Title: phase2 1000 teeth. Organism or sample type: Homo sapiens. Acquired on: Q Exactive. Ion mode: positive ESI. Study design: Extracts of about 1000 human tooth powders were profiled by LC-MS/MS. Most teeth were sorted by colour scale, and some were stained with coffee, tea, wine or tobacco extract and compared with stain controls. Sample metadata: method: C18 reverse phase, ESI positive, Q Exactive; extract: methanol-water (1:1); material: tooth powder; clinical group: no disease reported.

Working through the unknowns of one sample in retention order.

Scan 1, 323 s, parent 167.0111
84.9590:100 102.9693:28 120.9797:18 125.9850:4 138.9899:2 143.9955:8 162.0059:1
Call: Likely inorganic or metal-containing ion. Estimated probability 0.80.

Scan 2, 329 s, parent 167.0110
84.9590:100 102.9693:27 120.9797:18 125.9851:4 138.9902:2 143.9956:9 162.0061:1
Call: Likely inorganic or metal-containing ion. Estimated probability 0.80.

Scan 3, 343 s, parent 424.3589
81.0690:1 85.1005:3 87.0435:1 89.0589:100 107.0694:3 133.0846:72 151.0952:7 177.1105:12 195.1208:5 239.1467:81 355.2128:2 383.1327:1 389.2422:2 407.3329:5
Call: Likely Laureth-5, CCCCCCCCCCCCOCCOCCOCCOCCOCCO or a close isomer (C22H46O6, [M+NH4]+). Estimated probability 0.80.
Annotated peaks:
- m/z 407.3329 C22H47O6+
- m/z 239.1467 C10H23O6+
- m/z 195.1208 C8H19O5+
- m/z 151.0952 C6H15O4+
Chance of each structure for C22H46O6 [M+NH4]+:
- 0.80 Laureth-5, CCCCCCCCCCCCOCCOCCOCCOCCOCCO
- 0.20 other

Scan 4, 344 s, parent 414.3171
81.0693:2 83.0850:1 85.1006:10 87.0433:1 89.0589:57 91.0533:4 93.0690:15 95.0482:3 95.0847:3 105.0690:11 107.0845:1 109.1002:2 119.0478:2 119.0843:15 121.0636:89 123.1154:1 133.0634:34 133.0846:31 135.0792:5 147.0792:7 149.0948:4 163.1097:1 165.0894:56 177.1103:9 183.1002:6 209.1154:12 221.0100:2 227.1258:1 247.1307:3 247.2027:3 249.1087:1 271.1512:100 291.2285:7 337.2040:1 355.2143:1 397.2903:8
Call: C23H44NO5+; most likely C23H40O5 as [M+NH4]+. No structure assigned. Estimated probability 0.98.
Annotated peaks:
- m/z 397.2903 C23H41O5+
- m/z 271.1512 C14H23O5+
- m/z 209.1154 C12H17O3+
- m/z 183.1002 C10H15O3+
- m/z 165.0894 C10H13O2+
- m/z 149.0948 C10H13O+
- m/z 147.0792 C10H11O+
- m/z 135.0792 C9H11O+
- m/z 133.0634 C9H9O+
- m/z 121.0636 C8H9O+
- m/z 119.0843 C9H11+
- m/z 105.0690 C8H9+
- m/z 93.0690 C7H9+
- m/z 91.0533 C7H7+
- m/z 85.1006 C6H13+
Chance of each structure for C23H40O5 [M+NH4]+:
- 0.30 CCCCCCC(C)(C)c1ccc(OCCOCCOCCOCCO)cc1
- 0.70 other

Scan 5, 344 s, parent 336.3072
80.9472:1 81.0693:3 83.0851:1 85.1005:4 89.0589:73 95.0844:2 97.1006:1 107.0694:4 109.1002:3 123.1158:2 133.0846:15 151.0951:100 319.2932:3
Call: Likely Triethylene Glycol Monododecyl Ether, CCCCCCCCCCCCOCCOCCOCCO or a close isomer (C18H38O4, [M+NH4]+). Estimated probability 0.71.
Annotated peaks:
- m/z 151.0951 C6H15O4+
- m/z 107.0694 C4H11O3+
Chance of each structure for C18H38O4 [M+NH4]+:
- 0.71 Triethylene Glycol Monododecyl Ether, CCCCCCCCCCCCOCCOCCOCCO
- 0.06 2-[2-[2-(10-methylundecoxy)ethoxy]ethoxy]ethanol, CC(C)CCCCCCCCCOCCOCCOCCO
- 0.05 2-[2-[2-(3-methylundecoxy)ethoxy]ethoxy]ethanol, CCCCCCCCC(C)CCOCCOCCOCCO
- 0.04 2-[2-[2-(9-methylundecoxy)ethoxy]ethoxy]ethanol, CCC(C)CCCCCCCCOCCOCCOCCO
- 0.03 2-[2-[2-(5-methylundecoxy)ethoxy]ethoxy]ethanol, CCCCCCC(C)CCCCOCCOCCOCCO
- 0.11 other

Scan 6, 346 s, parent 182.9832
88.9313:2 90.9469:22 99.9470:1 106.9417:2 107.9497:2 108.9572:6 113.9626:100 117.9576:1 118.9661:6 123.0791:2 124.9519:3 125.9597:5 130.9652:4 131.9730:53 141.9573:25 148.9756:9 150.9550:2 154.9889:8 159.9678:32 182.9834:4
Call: Likely inorganic or metal-containing ion. Estimated probability 0.80.

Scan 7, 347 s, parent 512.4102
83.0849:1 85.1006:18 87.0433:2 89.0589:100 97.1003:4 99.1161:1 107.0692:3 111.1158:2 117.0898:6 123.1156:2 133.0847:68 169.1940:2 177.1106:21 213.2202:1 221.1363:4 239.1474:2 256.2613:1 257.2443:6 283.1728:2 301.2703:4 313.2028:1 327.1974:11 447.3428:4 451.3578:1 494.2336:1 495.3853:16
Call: Likely Dodecylheptaglycol, CCCCCCCCCCCCOCCOCCOCCOCCOCCOCCOCCO or a close isomer (C26H54O8, [M+NH4]+). Estimated probability 0.70.
Annotated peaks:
- m/z 495.3853 C26H55O8+
- m/z 327.1974 C14H31O8+
- m/z 257.2443 C16H33O2+
- m/z 177.1106 C8H17O4+
- m/z 133.0847 C6H13O3+
- m/z 117.0898 C6H13O2+
- m/z 89.0589 C4H9O2+
- m/z 85.1006 C6H13+
Chance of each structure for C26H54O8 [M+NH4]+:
- 0.70 Dodecylheptaglycol, CCCCCCCCCCCCOCCOCCOCCOCCOCCOCCOCCO
- 0.30 other

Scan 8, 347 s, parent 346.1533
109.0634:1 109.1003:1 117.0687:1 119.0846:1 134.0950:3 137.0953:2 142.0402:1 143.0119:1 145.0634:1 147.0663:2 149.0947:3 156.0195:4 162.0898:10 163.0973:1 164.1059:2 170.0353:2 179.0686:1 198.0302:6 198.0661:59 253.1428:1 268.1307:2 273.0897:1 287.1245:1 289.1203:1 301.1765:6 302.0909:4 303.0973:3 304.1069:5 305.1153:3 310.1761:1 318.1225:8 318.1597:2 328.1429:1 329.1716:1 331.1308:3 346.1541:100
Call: C20H25ClNO2+; most likely C20H24ClNO2 as [M+H]+. No structure assigned. This scan alone may not settle the call. Estimated probability 0.75.
Annotated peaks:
- m/z 346.1541 C20H25ClNO2+ (precursor)
- m/z 318.1225 C18H21ClNO2+
- m/z 304.1069 C17H19ClNO2+
- m/z 302.0909 C17H17ClNO2+
- m/z 198.0661 C10H13ClNO+
- m/z 198.0302 C9H9ClNO2+
- m/z 162.0898 C10H12NO+
- m/z 156.0195 C7H7ClNO+
- m/z 149.0947 C10H13O+
- m/z 134.0950 C9H12N+

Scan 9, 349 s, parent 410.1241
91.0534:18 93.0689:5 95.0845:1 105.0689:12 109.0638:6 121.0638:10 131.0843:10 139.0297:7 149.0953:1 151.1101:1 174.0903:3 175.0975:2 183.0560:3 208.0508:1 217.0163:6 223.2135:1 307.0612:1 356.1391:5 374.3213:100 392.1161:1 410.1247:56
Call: Ion formula probably C21H26Cl2NO3+. This scan alone may not settle the call.

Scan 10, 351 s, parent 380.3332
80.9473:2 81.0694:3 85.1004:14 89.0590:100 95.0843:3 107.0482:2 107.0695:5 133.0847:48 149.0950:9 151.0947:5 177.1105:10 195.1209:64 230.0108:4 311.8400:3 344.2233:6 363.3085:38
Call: Likely 3,6,9,12-Tetraoxatetracosan-1-ol, CCCCCCCCCCCCOCCOCCOCCOCCO or a close isomer (C20H42O5, [M+NH4]+). Estimated probability 0.82.
Annotated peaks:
- m/z 363.3085 C20H43O5+
- m/z 195.1209 C8H19O5+
- m/z 151.0947 C6H15O4+
- m/z 149.0950 C10H13O+
- m/z 107.0695 C4H11O3+
- m/z 85.1004 C6H13+
Chance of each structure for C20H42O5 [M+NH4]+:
- 0.82 3,6,9,12-Tetraoxatetracosan-1-ol, CCCCCCCCCCCCOCCOCCOCCOCCO
- 0.06 2-[2-[2-[2-(3-methylundecoxy)ethoxy]ethoxy]ethoxy]ethanol, CCCCCCCCC(C)CCOCCOCCOCCOCCO
- 0.12 other

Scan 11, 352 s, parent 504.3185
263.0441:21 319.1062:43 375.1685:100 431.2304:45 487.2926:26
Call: Tentatively CC(C)(C)c1cc2c(c(C(C)(C)C)c1)OP(=O)(O)Oc1c(cc(C(C)(C)C)cc1C(C)(C)C)C2 (C29H43O4P, [M+NH4]+). Estimated probability 0.63.
Annotated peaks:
- m/z 487.2926 C29H44O4P+
- m/z 431.2304 C25H36O4P+
- m/z 375.1685 C21H28O4P+
- m/z 319.1062 C17H20O4P+
- m/z 263.0441 C13H12O4P+
Chance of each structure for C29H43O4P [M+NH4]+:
- 0.63 CC(C)(C)c1cc2c(c(C(C)(C)C)c1)OP(=O)(O)Oc1c(cc(C(C)(C)C)cc1C(C)(C)C)C2
- 0.37 other

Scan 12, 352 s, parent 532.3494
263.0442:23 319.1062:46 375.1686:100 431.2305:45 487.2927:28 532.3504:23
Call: Precursor loses C2H7N to 487.2927. Tentative formulas, best first: C31H51NO4P+ 0.27.

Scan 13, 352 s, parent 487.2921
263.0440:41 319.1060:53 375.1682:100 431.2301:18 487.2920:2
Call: Tentatively CC(C)(C)c1cc2c(c(C(C)(C)C)c1)OP(=O)(O)Oc1c(cc(C(C)(C)C)cc1C(C)(C)C)C2 (C29H43O4P, [M+H]+). Estimated probability 0.54.
Annotated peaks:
- m/z 487.2920 C29H44O4P+ (precursor)
- m/z 431.2301 C25H36O4P+
- m/z 375.1682 C21H28O4P+
- m/z 319.1060 C17H20O4P+
- m/z 263.0440 C13H12O4P+
Chance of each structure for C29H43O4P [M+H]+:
- 0.54 CC(C)(C)c1cc2c(c(C(C)(C)C)c1)OP(=O)(O)Oc1c(cc(C(C)(C)C)cc1C(C)(C)C)C2
- 0.04 CC(C)(C)c1ccc2c(C(C)(C)C)c1Cc1c(C(C)(C)C)ccc(c1C(C)(C)C)OP(=O)(O)O2
- 0.04 COP1(=O)Oc2c(cc(C(C)(C)C)cc2C(C)(C)C)-c2cc(C(C)(C)C)cc(C(C)(C)C)c2O1
- 0.04 CC(C)(C)c1cc2c(c(C(C)(C)C)c1)Cc1c(cc(C(C)(C)C)cc1C(C)(C)C)OP(=O)(O)O2
- 0.34 other

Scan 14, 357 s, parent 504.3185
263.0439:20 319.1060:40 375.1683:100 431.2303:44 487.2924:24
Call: Tentatively CC(C)(C)c1cc2c(c(C(C)(C)C)c1)OP(=O)(O)Oc1c(cc(C(C)(C)C)cc1C(C)(C)C)C2 (C29H43O4P, [M+NH4]+). Estimated probability 0.63.
Annotated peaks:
- m/z 487.2924 C29H44O4P+
- m/z 431.2303 C25H36O4P+
- m/z 375.1683 C21H28O4P+
- m/z 319.1060 C17H20O4P+
- m/z 263.0439 C13H12O4P+
Chance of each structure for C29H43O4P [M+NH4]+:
- 0.63 CC(C)(C)c1cc2c(c(C(C)(C)C)c1)OP(=O)(O)Oc1c(cc(C(C)(C)C)cc1C(C)(C)C)C2
- 0.37 other

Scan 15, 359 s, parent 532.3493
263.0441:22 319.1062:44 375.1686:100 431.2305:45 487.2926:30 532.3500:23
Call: Ion formula probably C24H54NO9S+. This scan alone may not settle the call.

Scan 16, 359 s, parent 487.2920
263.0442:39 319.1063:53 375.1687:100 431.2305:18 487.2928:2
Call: Tentatively CC(C)(C)c1cc2c(c(C(C)(C)C)c1)OP(=O)(O)Oc1c(cc(C(C)(C)C)cc1C(C)(C)C)C2 (C29H43O4P, [M+H]+). Likely class: Organic phosphoric acids and derivatives. Estimated probability 0.54.
Annotated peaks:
- m/z 487.2928 C29H44O4P+ (precursor)
- m/z 431.2305 C25H36O4P+
- m/z 375.1687 C21H28O4P+
- m/z 319.1063 C17H20O4P+
- m/z 263.0442 C13H12O4P+
Chance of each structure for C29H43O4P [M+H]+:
- 0.54 CC(C)(C)c1cc2c(c(C(C)(C)C)c1)OP(=O)(O)Oc1c(cc(C(C)(C)C)cc1C(C)(C)C)C2
- 0.04 CC(C)(C)c1ccc2c(C(C)(C)C)c1Cc1c(C(C)(C)C)ccc(c1C(C)(C)C)OP(=O)(O)O2
- 0.04 COP1(=O)Oc2c(cc(C(C)(C)C)cc2C(C)(C)C)-c2cc(C(C)(C)C)cc(C(C)(C)C)c2O1
- 0.04 CC(C)(C)c1cc2c(c(C(C)(C)C)c1)Cc1c(cc(C(C)(C)C)cc1C(C)(C)C)OP(=O)(O)O2
- 0.34 other
